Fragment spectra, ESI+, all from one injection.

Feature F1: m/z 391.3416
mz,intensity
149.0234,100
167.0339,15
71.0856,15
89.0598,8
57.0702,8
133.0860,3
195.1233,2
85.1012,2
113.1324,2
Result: Ion formula probably C22H47O5+. Elutes at 7.1 min.

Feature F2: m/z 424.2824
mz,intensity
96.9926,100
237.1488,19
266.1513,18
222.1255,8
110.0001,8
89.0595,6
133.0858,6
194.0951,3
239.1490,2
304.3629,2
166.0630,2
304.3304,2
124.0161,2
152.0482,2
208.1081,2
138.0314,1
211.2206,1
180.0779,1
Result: Formula candidates: C20H43NO6P+ (score 0.55, explains 81%). Top candidate: [M+H]+ of C20H42NO6P. If C20H43NO6P+: peaks explained: 266.1513 C11H25NO4P+, 222.1255 C9H21NO3P+, 133.0858 C6H13O3+, 110.0001 CH5NO3P+, 96.9926 C4HO3+, 89.0595 C4H9O2+. Elutes at 7.1 min.

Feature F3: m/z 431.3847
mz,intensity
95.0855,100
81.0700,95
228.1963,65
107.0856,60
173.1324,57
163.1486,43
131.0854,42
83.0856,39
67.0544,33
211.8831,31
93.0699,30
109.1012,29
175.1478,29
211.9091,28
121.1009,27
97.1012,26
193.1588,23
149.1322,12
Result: Formula candidates: C24H51N2O4+ (score 0.57, explains 91%). If C24H51N2O4+: fragment formulas: 228.1963 C13H26NO2+, 193.1588 C13H21O+, 175.1478 C13H19+, 173.1324 C13H17+, 163.1486 C12H19+, 149.1322 C11H17+, 131.0854 C10H11+, 121.1009 C9H13+, 109.1012 C8H13+, 107.0856 C8H11+, 97.1012 C7H13+, 95.0855 C7H11+, 93.0699 C7H9+, 83.0856 C6H11+, 81.0700 C6H9+, 67.0544 C5H7+. Elutes at 7.1 min.

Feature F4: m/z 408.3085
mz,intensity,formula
81.0186,100,CH5O4+
250.1779,74,C13H25NNaO2+ (loss of C9H18O2)
195.1229,67,
89.0597,49,
133.0860,32,
94.0265,32,C3H5NNaO+
266.1728,21,C13H25NNaO3+ (loss of C9H18O)
221.1749,18,C11H25O4+ (loss of C11H18NNa)
206.1517,14,C11H21NNaO+
178.1204,14,C9H17NNaO+
164.1048,13,C8H15NNaO+
150.0892,12,C7H13NNaO+
192.1363,10,C10H19NNaO+
136.0733,9,C6H11NNaO+
108.0422,9,C4H7NNaO+
151.0966,8,C6H15O4+
177.1121,7,
248.1627,7,C13H23NNaO2+ (loss of C9H20O2)
Result: Ion formula probably C22H43NNaO4+. Elutes at 7.1 min.

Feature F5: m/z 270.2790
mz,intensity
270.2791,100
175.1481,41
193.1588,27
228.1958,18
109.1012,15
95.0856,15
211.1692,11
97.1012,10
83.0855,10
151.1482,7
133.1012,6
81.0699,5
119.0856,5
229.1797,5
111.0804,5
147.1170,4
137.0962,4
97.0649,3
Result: By mass alone: 97.1012 C7H13+, 83.0855 C6H11+. Elutes at 7.1 min.

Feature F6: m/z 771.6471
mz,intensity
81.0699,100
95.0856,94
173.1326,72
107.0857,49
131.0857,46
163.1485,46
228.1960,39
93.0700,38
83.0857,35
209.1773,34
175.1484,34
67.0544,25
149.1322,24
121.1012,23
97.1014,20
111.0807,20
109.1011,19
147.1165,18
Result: By mass alone: 173.1326 C13H17+, 163.1485 C12H19+, 149.1322 C11H17+, 147.1165 C11H15+, 131.0857 C10H11+, 121.1012 C9H13+, 111.0807 C7H11O+, 109.1011 C8H13+, 107.0857 C8H11+, 97.1014 C7H13+, 95.0856 C7H11+, 93.0700 C7H9+, 83.0857 C6H11+, 81.0699 C6H9+, 67.0544 C5H7+. Elutes at 7.1 min.

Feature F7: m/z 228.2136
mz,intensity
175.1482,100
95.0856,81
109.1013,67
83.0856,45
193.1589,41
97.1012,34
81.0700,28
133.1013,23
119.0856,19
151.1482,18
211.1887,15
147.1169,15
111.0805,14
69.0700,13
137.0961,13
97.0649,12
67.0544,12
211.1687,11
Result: Unknown. Elutes at 7.1 min.

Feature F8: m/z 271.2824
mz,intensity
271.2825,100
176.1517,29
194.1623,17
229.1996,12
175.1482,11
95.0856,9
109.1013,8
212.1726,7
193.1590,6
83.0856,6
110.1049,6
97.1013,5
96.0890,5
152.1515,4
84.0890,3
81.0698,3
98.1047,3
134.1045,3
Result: Not annotated. Elutes at 7.1 min.

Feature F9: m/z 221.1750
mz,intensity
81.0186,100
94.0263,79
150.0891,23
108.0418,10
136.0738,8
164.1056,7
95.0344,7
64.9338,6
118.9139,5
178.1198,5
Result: Formula candidates: C11H25O4+ (score 0.76, explains 82%). Top candidate: [M+H]+ of C11H24O4. If C11H25O4+: assigned ions: 95.0344 C2H7O4+, 81.0186 CH5O4+. Elutes at 7.1 min.

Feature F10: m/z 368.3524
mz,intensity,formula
340.3576,100,C22H46NO+ (loss of CO)
368.3537,35,precursor
350.3056,18,
175.1478,12,C13H19+ (loss of C10H27NO2)
81.0701,11,C6H9+
123.1169,8,C9H15+
193.1580,8,C13H21O+ (loss of C10H25NO)
95.0853,8,C7H11+
109.1011,5,C8H13+
228.1954,5,C13H26NO2+ (loss of C10H20)
97.1013,5,C7H13+
83.0854,5,C6H11+
304.3441,2,
67.0541,2,
211.1703,2,
151.1485,2,
119.0849,1,
111.1170,1,
Result: Ion formula probably C23H46NO2+. Elutes at 7.1 min.

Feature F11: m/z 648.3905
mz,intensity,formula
147.0806,100,C10H11O+
133.1012,44,C10H13+
304.3344,16,
153.0914,15,C9H13O2+
335.1851,9,C19H27O5+
304.3742,8,
105.0709,5,C8H9+
498.4241,4,
203.1134,4,
569.2770,4,
463.7957,4,
Result: Ion formula probably C39H54NO7+. Elutes at 7.2 min.

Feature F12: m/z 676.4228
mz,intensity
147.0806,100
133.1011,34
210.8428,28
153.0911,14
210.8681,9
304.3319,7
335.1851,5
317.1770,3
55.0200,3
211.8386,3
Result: By mass alone: 133.1011 C10H13+. Formula candidates: C41H58NO7+ (score 0.28, explains 62%). Elutes at 7.2 min.

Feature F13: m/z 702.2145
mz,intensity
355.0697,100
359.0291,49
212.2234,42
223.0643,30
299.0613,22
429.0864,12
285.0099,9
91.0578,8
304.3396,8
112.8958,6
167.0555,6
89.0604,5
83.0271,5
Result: Likely siloxane background ion. Elutes at 7.2 min.

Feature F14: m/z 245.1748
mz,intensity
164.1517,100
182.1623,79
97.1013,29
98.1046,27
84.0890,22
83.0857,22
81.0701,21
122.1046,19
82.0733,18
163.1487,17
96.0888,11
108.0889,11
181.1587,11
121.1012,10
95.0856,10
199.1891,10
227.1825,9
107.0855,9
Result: Likely formula C13H24O4 ([M+H]+, ion C13H25O4+). Much of the strong signal is not assigned to this ion. Elutes at 7.2 min.

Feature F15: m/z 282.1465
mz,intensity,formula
247.2420,100,
97.1013,87,C7H13+ (loss of C6H12KNO3)
265.2527,73,
83.0855,65,C6H11+ (loss of C7H14KNO3)
95.0857,52,C7H11+ (loss of C6H14KNO3)
135.1169,50,C10H15+ (loss of C3H10KNO3)
111.1171,47,C8H15+ (loss of C5H10KNO3)
114.0914,42,C6H12NO+ (loss of C7H13KO2)
69.0702,37,C5H9+
81.0699,36,C6H9+
100.0756,33,C5H10NO+ (loss of C8H15KO2)
149.1325,32,C11H17+ (loss of C2H8KNO3)
57.0701,29,C4H9+
121.1011,28,C9H13+ (loss of C4H12KNO3)
109.1012,28,C8H13+ (loss of C5H12KNO3)
111.0804,27,C7H11O+ (loss of C6H14KNO2)
163.1478,27,C12H19+ (loss of CH6KNO3)
71.0855,24,C5H11+
Result: Ion formula probably C13H25KNO3+. Another ion of the same compound would help confirm this. Elutes at 7.2 min.

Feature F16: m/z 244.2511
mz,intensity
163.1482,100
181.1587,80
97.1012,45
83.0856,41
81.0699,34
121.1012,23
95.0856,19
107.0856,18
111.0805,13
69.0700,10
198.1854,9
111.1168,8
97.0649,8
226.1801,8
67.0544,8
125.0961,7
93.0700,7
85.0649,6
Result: Not annotated. Elutes at 7.2 min.

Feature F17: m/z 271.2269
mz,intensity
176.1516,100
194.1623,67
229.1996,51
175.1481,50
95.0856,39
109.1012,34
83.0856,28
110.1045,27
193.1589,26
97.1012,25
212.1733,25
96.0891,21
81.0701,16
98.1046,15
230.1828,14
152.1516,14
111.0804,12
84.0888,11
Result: By mass alone: 109.1012 C8H13+, 97.1012 C7H13+, 95.0856 C7H11+, 83.0856 C6H11+, 81.0701 C6H9+. Elutes at 7.2 min.

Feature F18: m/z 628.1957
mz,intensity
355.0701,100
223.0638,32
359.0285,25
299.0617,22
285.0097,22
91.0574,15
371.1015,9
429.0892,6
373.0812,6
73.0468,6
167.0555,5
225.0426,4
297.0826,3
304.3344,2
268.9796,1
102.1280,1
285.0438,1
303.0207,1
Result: Likely siloxane background ion. Elutes at 7.2 min.

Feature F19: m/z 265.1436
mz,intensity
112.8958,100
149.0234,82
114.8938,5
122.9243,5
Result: Likely formula C15H20O4 ([M+H]+, ion C15H21O4+). Much of the strong signal is not assigned to this ion. Elutes at 7.2 min.

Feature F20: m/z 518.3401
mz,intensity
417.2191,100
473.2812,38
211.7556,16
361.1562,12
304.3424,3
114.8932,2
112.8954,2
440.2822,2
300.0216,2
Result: Mass differences fit C2H7N to 473.2812. Formula candidates: C30H49NO4P+ (score 0.70, explains 68%). Top candidate: [M+H]+ of C30H48NO4P. If C30H49NO4P+: fragment formulas: 473.2812 C28H42O4P+, 417.2191 C24H34O4P+, 361.1562 C20H26O4P+. Elutes at 7.2 min.

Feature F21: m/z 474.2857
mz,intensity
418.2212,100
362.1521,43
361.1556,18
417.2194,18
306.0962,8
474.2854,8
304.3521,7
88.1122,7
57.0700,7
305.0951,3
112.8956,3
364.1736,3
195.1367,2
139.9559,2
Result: Ion formula probably C28H42O4P+. The selected precursor is its M+1 isotope peak. Elutes at 7.2 min.

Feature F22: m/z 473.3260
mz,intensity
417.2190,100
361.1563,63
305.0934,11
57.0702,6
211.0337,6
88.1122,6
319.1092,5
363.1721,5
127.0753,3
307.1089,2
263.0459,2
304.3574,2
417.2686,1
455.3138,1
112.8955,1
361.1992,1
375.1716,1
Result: By mass alone: 88.1122 C5H14N+, 57.0702 C4H9+. Elutes at 7.2 min.

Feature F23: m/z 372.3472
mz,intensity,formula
106.0863,100,C4H12NO2+
88.0757,38,C4H10NO+
311.2941,17,C20H39O2+ (loss of C2H7NO)
211.1447,13,
372.3471,13,precursor
70.0653,4,
354.3363,2,
139.9138,1,
304.3341,1,
112.9362,1,
Result: Likely N,N-bis(2-hydroxyethyl)octadecanamide, CCCCCCCCCCCCCCCCCC(=O)N(CCO)CCO or a close isomer (C22H45NO3, [M+H]+). Likely class: Fatty Acyls. Elutes at 7.2 min.
Possible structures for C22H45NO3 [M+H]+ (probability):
  N,N-bis(2-hydroxyethyl)octadecanamide, CCCCCCCCCCCCCCCCCC(=O)N(CCO)CCO: 0.77
  other: 0.23

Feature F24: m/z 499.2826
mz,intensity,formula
443.2193,100,C24H31N2O6+ (loss of C4H8)
499.2824,32,precursor
443.1665,2,
74.0963,2,
478.6781,2,
114.8932,2,
176.8330,2,
69.8773,2,
Result: [M+H]+ of C28H38N2O6, probably Teludipine, CCOC(=O)C1=C(C)NC(CN(C)C)=C(C(=O)OCC)C1c1ccccc1C=CC(=O)OC(C)(C)C. Elutes at 7.3 min.
Possible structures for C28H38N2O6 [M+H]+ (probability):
  Teludipine, CCOC(=O)C1=C(C)NC(CN(C)C)=C(C(=O)OCC)C1c1ccccc1C=CC(=O)OC(C)(C)C: 0.82
  other: 0.18

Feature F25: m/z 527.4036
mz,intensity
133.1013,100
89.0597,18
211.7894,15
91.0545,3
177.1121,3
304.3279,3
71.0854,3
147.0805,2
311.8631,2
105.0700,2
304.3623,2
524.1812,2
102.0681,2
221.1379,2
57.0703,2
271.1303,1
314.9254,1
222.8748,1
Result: By mass alone: 133.1013 C10H13+, 89.0597 C4H9O2+. Possible markers: 89.0597 (polyethylene glycol unit). Formula candidates: C29H55N2O6+ (score 0.09, explains 70%). Elutes at 7.3 min.

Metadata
Organism: Komagataella phaffii
Mass spectrometer: Q Exactive HF
Study design: Lipidomics of the yeast Komagataella phaffii was used as a benchmark material to validate lipid class quantification. Six replicate data-dependent runs were acquired with two-dimensional HILIC and reverse-phase LC-MS/MS in positive ion mode. There are no experimental groups to compare.
Preparation in this study: Yeast lipid extract; 2D LC with HILIC (BEH Amide) void volume passed to RP (HSS T3) column; Q Exactive HF, data-dependent MS/MS, positive mode.
Sample metadata: material: yeast cells lipid extract; method: 2D HILIC-RP LC-MS/MS, positive mode, Q Exactive HF, data-dependent
Dataset: Komagataella phaffii lipids 2D RP HILIC
